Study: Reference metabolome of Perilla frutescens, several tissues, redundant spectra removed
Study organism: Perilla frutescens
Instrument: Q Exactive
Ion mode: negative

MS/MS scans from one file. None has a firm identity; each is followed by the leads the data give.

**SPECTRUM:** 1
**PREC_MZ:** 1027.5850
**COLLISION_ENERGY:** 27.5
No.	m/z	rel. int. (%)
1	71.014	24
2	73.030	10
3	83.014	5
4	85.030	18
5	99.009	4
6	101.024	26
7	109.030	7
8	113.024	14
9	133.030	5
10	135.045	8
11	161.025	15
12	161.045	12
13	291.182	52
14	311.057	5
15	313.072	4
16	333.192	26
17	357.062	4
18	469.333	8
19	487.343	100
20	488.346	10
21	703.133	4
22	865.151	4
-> Fragments with one fitting formula: 101.024 C4H5O3-, 85.030 C4H5O2-, 71.014 C3H3O2-.

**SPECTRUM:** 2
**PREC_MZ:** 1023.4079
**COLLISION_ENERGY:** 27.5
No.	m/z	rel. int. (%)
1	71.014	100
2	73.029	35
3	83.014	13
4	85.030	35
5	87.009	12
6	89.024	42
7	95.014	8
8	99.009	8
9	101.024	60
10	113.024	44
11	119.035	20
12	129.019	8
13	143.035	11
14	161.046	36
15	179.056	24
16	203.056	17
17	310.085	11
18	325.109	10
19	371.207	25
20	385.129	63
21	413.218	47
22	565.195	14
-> Ion formula probably C49H67O23-. Confidence 0.57.

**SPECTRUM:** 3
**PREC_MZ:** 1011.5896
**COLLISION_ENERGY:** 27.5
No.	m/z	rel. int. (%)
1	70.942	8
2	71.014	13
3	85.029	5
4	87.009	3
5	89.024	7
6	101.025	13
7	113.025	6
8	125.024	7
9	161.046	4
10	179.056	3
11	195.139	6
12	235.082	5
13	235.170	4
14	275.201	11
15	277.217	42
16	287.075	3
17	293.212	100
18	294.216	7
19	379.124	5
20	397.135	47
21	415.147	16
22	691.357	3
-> Fragments with one fitting formula: 101.025 C4H5O3-, 89.024 C3H5O3-, 71.014 C3H3O2-.

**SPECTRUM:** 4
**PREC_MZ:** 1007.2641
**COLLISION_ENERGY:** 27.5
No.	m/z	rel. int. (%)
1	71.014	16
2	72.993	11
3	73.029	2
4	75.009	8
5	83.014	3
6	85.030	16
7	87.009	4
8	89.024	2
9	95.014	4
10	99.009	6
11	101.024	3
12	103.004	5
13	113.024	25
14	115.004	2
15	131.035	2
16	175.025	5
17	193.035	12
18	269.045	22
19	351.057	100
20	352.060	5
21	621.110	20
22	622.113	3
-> Fragments with one fitting formula: 113.024 C5H5O3-, 85.030 C4H5O2-, 71.014 C3H3O2-.

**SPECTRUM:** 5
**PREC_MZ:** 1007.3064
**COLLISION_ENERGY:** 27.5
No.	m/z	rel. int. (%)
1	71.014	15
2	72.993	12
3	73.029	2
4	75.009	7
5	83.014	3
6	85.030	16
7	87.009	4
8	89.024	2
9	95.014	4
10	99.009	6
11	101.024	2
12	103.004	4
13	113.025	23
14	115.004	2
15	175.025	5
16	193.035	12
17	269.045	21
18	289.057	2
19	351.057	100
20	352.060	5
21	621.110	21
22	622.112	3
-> Fragments with one fitting formula: 113.025 C5H5O3-, 85.030 C4H5O2-, 71.014 C3H3O2-.

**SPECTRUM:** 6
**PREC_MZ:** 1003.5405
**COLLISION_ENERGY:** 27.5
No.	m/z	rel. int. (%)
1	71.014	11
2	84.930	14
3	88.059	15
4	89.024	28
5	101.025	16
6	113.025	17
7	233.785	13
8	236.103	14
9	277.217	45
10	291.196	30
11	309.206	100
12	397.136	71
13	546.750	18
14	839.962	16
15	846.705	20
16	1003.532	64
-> Fragments with one fitting formula: 113.025 C5H5O3-, 101.025 C4H5O3-, 89.024 C3H5O3-.

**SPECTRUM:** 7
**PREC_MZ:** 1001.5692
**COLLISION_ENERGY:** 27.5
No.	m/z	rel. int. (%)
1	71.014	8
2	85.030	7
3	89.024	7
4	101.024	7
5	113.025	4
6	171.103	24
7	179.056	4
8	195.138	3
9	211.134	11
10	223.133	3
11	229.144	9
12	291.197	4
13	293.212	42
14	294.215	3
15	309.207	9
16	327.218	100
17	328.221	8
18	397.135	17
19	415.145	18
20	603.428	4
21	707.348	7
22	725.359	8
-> Fragments with one fitting formula: 171.103 C9H15O3-, 85.030 C4H5O2-, 71.014 C3H3O2-.
